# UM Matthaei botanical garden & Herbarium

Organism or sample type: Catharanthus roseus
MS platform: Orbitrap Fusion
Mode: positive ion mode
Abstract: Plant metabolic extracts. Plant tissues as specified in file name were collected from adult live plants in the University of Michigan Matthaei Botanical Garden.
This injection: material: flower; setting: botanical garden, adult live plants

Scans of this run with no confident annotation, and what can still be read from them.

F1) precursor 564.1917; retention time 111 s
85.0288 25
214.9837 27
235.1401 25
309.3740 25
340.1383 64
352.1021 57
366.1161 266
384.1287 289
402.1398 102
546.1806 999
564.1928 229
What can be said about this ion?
Tentative composition C23H34NO15+. A better scan would help confirm this.
Peak assignments: m/z 340.1383 C16H22NO7+; m/z 352.1021 C16H18NO8+; m/z 366.1161 C14H22O11+•; m/z 384.1287 C17H22NO9+; m/z 402.1398 C17H24NO10+; m/z 546.1806 C23H32NO14+; m/z 564.1928 C23H34NO15+ precursor

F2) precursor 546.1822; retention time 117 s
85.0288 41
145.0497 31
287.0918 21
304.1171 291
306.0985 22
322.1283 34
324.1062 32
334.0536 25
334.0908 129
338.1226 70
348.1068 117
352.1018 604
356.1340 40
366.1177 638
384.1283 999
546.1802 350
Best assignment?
Tentative composition C23H32NO14+. Another ion of the same compound would help confirm this.
Peak assignments: m/z 85.0288 C4H5O2+; m/z 304.1171 C16H18NO5+; m/z 334.0908 C16H16NO7+; m/z 338.1226 C16H20NO7+; m/z 348.1068 C17H18NO7+; m/z 352.1018 C16H18NO8+; m/z 366.1177 C17H20NO8+; m/z 384.1283 C17H22NO9+; m/z 546.1802 C23H32NO14+ precursor

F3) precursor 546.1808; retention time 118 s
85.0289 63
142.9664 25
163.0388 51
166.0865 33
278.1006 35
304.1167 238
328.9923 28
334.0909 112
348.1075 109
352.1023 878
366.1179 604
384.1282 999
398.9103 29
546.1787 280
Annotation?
Losses from the precursor: C6H10O5 to 384.1282, C6H12O6 to 366.1179. Formula candidates: C23H32NO14+, score 0.76. Under C23H32NO14+: main product ions: 384.1282 C17H22NO9+, 366.1179 C17H20NO8+, 352.1023 C16H18NO8+, 348.1075 C17H18NO7+, 334.0909 C16H16NO7+, 304.1167 C16H18NO5+, 163.0388 C9H7O3+, 85.0289 C4H5O2+.

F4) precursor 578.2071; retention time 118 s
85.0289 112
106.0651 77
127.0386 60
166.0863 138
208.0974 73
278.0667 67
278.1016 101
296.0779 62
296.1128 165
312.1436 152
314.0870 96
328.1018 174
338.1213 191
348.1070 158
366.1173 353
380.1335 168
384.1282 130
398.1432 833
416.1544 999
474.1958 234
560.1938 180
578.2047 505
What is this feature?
Tentative composition C24H36NO15+.
Peak assignments: m/z 85.0289 C4H5O2+; m/z 106.0651 C7H8N+; m/z 127.0386 C6H7O3+; m/z 166.0863 C9H12NO2+; m/z 208.0974 C11H14NO3+; m/z 278.0667 C13H12NO6+; m/z 278.1016 C14H16NO5+; m/z 296.1128 C14H18NO6+; m/z 312.1436 C15H22NO6+; m/z 314.0870 C13H16NO8+; m/z 328.1018 C14H18NO8+; m/z 366.1173 C17H20NO8+; m/z 380.1335 C18H22NO8+; m/z 384.1282 C17H22NO9+; m/z 398.1432 C18H24NO9+; m/z 416.1544 C18H26NO10+; m/z 474.1958 C21H32NO11+; m/z 578.2047 C24H36NO15+ precursor

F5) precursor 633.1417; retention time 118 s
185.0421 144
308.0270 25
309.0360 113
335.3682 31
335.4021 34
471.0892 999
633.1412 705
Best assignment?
Likely kaempferol 3,7-di-O-glucoside, O=c1c(OC2OC(CO)C(O)C(O)C2O)c(-c2ccc(O)cc2)oc2cc(OC3OC(CO)C(O)C(O)C3O)cc(O)c12 or a close isomer (C27H30O16, [M+Na]+). Class: Flavonoids.
Peak assignments: m/z 185.0421 C6H10NaO5+; m/z 309.0360 C15H10NaO6+; m/z 471.0892 C21H20NaO11+; m/z 633.1412 C27H30NaO16+ precursor
Ranked candidates for C27H30O16 [M+Na]+: kaempferol 3,7-di-O-glucoside, O=c1c(OC2OC(CO)C(O)C(O)C2O)c(-c2ccc(O)cc2)oc2cc(OC3OC(CO)C(O)C(O)C3O)cc(O)c12 0.10; Cyanidin-3,5-di-O-glucoside, [O-]c1cc(-c2[o+]c3cc(O)cc(OC4OC(CO)C(O)C(O)C4O)c3cc2OC2OC(CO)C(O)C(O)C2O)ccc1O 0.10; other 0.80

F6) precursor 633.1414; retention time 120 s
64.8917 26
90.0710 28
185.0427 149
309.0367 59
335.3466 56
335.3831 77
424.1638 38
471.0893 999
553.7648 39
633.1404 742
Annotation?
Likely kaempferol 3,7-di-O-glucoside, O=c1c(OC2OC(CO)C(O)C(O)C2O)c(-c2ccc(O)cc2)oc2cc(OC3OC(CO)C(O)C(O)C3O)cc(O)c12 or a close isomer (C27H30O16, [M+Na]+).
Peak assignments: m/z 185.0427 C6H10NaO5+; m/z 309.0367 C15H10NaO6+; m/z 471.0893 C21H20NaO11+; m/z 633.1404 C27H30NaO16+ precursor
Ranked candidates for C27H30O16 [M+Na]+: kaempferol 3,7-di-O-glucoside, O=c1c(OC2OC(CO)C(O)C(O)C2O)c(-c2ccc(O)cc2)oc2cc(OC3OC(CO)C(O)C(O)C3O)cc(O)c12 0.10; Cyanidin-3,5-di-O-glucoside, [O-]c1cc(-c2[o+]c3cc(O)cc(OC4OC(CO)C(O)C(O)C4O)c3cc2OC2OC(CO)C(O)C(O)C2O)ccc1O 0.10; other 0.80

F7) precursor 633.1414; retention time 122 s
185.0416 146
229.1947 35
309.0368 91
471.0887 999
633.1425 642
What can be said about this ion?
Likely kaempferol 3,7-di-O-glucoside, O=c1c(OC2OC(CO)C(O)C(O)C2O)c(-c2ccc(O)cc2)oc2cc(OC3OC(CO)C(O)C(O)C3O)cc(O)c12 or a close isomer (C27H30O16, [M+Na]+).
Peak assignments: m/z 185.0416 C6H10NaO5+; m/z 309.0368 C15H10NaO6+; m/z 471.0887 C21H20NaO11+; m/z 633.1425 C27H30NaO16+ precursor
Ranked candidates for C27H30O16 [M+Na]+: kaempferol 3,7-di-O-glucoside, O=c1c(OC2OC(CO)C(O)C(O)C2O)c(-c2ccc(O)cc2)oc2cc(OC3OC(CO)C(O)C(O)C3O)cc(O)c12 0.10; Cyanidin-3,5-di-O-glucoside, [O-]c1cc(-c2[o+]c3cc(O)cc(OC4OC(CO)C(O)C(O)C4O)c3cc2OC2OC(CO)C(O)C(O)C2O)ccc1O 0.10; other 0.80

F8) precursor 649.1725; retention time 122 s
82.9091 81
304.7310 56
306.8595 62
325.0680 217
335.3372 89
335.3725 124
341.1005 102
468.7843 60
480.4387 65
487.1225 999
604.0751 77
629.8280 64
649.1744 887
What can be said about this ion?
Composition C28H34NaO16+; not identified further. A better scan would help confirm this.
Peak assignments: m/z 325.0680 C16H14NaO6+; m/z 649.1744 C28H34NaO16+ precursor

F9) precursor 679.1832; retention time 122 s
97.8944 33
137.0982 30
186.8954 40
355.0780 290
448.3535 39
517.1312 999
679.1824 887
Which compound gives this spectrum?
Tentative composition C29H36NaO17+.
Peak assignments: m/z 355.0780 C17H16NaO7+; m/z 517.1312 C23H26NaO12+; m/z 679.1824 C29H36NaO17+ precursor
Ranked candidates for C29H36O17 [M+Na]+: COc1cc(C2Oc3cc(O)cc(OC4OC(CO)C(O)C(O)C4O)c3C=C2OC2OC(CO)C(O)C(O)C2O)cc(OC)c1O 0.12; COc1cc(C2=C(OC3OC(CO)C(O)C(O)C3O)C=C3C(OC4OC(CO)C(O)C(O)C4O)=CC(O)=CC3O2)cc(OC)c1O 0.04; other 0.84

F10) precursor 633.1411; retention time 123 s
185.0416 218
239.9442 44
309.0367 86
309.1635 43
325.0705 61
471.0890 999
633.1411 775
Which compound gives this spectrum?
Likely kaempferol 3,7-di-O-glucoside, O=c1c(OC2OC(CO)C(O)C(O)C2O)c(-c2ccc(O)cc2)oc2cc(OC3OC(CO)C(O)C(O)C3O)cc(O)c12 or a close isomer (C27H30O16, [M+Na]+).
Peak assignments: m/z 185.0416 C6H10NaO5+; m/z 309.0367 C15H10NaO6+; m/z 325.0705 C18H13O6+; m/z 471.0890 C21H20NaO11+; m/z 633.1411 C27H30NaO16+ precursor
Ranked candidates for C27H30O16 [M+Na]+: kaempferol 3,7-di-O-glucoside, O=c1c(OC2OC(CO)C(O)C(O)C2O)c(-c2ccc(O)cc2)oc2cc(OC3OC(CO)C(O)C(O)C3O)cc(O)c12 0.10; Cyanidin-3,5-di-O-glucoside, [O-]c1cc(-c2[o+]c3cc(O)cc(OC4OC(CO)C(O)C(O)C4O)c3cc2OC2OC(CO)C(O)C(O)C2O)ccc1O 0.10; other 0.80

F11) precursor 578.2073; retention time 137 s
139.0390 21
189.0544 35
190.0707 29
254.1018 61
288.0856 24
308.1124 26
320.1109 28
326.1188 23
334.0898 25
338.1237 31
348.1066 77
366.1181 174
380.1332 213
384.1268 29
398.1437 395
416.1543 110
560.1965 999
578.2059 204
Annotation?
Tentative composition C24H36NO15+.
Peak assignments: m/z 254.1018 C12H16NO5+; m/z 366.1181 C17H20NO8+; m/z 380.1332 C18H22NO8+; m/z 398.1437 C18H24NO9+; m/z 416.1543 C18H26NO10+; m/z 560.1965 C24H34NO14+; m/z 578.2059 C24H36NO15+ precursor

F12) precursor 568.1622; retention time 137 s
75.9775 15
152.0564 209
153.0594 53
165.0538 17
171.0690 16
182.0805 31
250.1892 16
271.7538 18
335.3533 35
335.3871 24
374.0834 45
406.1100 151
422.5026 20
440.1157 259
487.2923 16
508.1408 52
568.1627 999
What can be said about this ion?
Losses from the precursor: C2H4O2 to 508.1408, C6H10O5 to 406.1100.

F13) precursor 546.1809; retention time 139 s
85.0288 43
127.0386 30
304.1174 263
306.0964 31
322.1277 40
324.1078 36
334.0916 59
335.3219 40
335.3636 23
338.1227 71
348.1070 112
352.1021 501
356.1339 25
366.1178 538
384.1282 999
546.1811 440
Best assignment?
Losses from the precursor: C6H10O5 to 384.1282, C6H12O6 to 366.1178. Formula candidates: C23H32NO14+, score 0.80; C27H32NO9S+, score 0.08. Under C23H32NO14+: fragments: 384.1282 C17H22NO9+, 366.1178 C17H20NO8+, 352.1021 C16H18NO8+, 348.1070 C17H18NO7+, 338.1227 C16H20NO7+, 334.0916 C16H16NO7+, 322.1277 C16H20NO6+, 304.1174 C16H18NO5+, 85.0288 C4H5O2+. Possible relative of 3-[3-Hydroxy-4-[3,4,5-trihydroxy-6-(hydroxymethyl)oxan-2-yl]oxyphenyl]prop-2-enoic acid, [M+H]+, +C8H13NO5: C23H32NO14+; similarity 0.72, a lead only.

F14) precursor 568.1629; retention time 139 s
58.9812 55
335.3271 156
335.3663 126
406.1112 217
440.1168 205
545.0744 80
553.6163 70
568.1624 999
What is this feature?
Tentative composition C23H31NNaO14+. Another ion of the same compound would help confirm this.

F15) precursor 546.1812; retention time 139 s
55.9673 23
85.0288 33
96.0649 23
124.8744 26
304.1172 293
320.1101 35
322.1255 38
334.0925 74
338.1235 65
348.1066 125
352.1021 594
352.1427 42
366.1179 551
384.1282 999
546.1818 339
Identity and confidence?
Tentative composition C23H32NO14+. Another ion of the same compound would help confirm this.
Peak assignments: m/z 304.1172 C16H18NO5+; m/z 334.0925 C16H16NO7+; m/z 338.1235 C16H20NO7+; m/z 348.1066 C17H18NO7+; m/z 352.1021 C16H18NO8+; m/z 366.1179 C17H20NO8+; m/z 384.1282 C17H22NO9+; m/z 546.1818 C23H32NO14+ precursor

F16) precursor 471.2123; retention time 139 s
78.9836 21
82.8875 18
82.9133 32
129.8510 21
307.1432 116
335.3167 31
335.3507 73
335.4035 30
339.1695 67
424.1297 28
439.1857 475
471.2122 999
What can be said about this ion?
Losses from the precursor: CH4O to 439.1857, C5H8O4 to 339.1695. Formula candidates: C25H31N2O7+, score 0.35.

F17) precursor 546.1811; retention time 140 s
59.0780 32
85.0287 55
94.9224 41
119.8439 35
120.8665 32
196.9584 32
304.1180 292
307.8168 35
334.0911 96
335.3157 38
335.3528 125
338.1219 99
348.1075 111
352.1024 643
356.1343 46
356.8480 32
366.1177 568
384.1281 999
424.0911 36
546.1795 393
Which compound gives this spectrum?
Tentative composition C23H32NO14+. Another ion of the same compound would help confirm this.
Peak assignments: m/z 85.0287 C4H5O2+; m/z 304.1180 C16H18NO5+; m/z 334.0911 C16H16NO7+; m/z 338.1219 C16H20NO7+; m/z 348.1075 C17H18NO7+; m/z 352.1024 C16H18NO8+; m/z 356.1343 C16H22NO8+; m/z 366.1177 C17H20NO8+; m/z 384.1281 C17H22NO9+; m/z 546.1795 C23H32NO14+ precursor

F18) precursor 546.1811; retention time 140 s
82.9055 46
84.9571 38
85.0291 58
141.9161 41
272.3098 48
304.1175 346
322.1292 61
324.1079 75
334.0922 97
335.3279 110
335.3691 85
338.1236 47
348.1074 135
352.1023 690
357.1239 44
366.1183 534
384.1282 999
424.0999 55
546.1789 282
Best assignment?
Tentative composition C23H32NO14+. Another ion of the same compound would help confirm this.
Peak assignments: m/z 85.0291 C4H5O2+; m/z 304.1175 C16H18NO5+; m/z 322.1292 C16H20NO6+; m/z 324.1079 C15H18NO7+; m/z 334.0922 C16H16NO7+; m/z 338.1236 C16H20NO7+; m/z 348.1074 C17H18NO7+; m/z 352.1023 C16H18NO8+; m/z 366.1183 C17H20NO8+; m/z 384.1282 C17H22NO9+; m/z 546.1789 C23H32NO14+ precursor

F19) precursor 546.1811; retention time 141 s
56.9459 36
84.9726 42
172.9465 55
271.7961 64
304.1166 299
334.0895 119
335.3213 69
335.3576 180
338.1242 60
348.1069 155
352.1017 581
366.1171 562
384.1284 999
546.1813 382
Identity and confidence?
Tentative composition C23H32NO14+. Another ion of the same compound would help confirm this.
Peak assignments: m/z 304.1166 C16H18NO5+; m/z 334.0895 C13H18O10+•; m/z 338.1242 C16H20NO7+; m/z 348.1069 C17H18NO7+; m/z 352.1017 C16H18NO8+; m/z 366.1171 C17H20NO8+; m/z 384.1284 C17H22NO9+; m/z 546.1813 C23H32NO14+ precursor

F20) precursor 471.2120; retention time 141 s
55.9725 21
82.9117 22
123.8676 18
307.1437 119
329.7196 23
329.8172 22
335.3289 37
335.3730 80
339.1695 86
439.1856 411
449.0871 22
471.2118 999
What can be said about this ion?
Losses from the precursor: CH4O to 439.1856, C5H8O4 to 339.1695. Formula candidates: C25H31N2O7+, score 0.25.

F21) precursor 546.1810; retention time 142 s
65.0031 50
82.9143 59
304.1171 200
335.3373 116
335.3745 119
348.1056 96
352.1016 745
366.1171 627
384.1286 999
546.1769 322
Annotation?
Tentative composition C23H32NO14+. Another ion of the same compound would help confirm this.
Peak assignments: m/z 65.0031 C4HO+; m/z 304.1171 C16H18NO5+; m/z 352.1016 C16H18NO8+; m/z 366.1171 C17H20NO8+; m/z 384.1286 C17H22NO9+; m/z 546.1769 C23H32NO14+ precursor

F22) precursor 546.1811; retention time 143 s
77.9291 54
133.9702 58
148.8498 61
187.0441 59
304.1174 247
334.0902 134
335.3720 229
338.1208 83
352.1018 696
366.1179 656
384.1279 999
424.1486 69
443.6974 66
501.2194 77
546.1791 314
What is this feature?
Tentative composition C23H32NO14+. Another ion of the same compound would help confirm this.
Peak assignments: m/z 187.0441 C4H11O8+; m/z 304.1174 C16H18NO5+; m/z 334.0902 C16H16NO7+; m/z 352.1018 C16H18NO8+; m/z 366.1179 C17H20NO8+; m/z 384.1279 C17H22NO9+; m/z 546.1791 C23H32NO14+ precursor
